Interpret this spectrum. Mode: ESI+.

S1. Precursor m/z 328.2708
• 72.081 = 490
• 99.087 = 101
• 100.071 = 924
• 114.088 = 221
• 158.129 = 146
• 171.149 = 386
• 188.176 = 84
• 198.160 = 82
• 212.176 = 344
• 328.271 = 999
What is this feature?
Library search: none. Formula: undetermined. Low-mass fragments fit 72.081 C4H10N+. It comes off at 1.1 min.

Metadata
Organism or sample type: Caenorhabditis elegans
Instrument: Q Exactive HF
This injection: method: positive ion mode; material: spent medium (exo-metabolome); genotype: cest-33 mutant
Dataset: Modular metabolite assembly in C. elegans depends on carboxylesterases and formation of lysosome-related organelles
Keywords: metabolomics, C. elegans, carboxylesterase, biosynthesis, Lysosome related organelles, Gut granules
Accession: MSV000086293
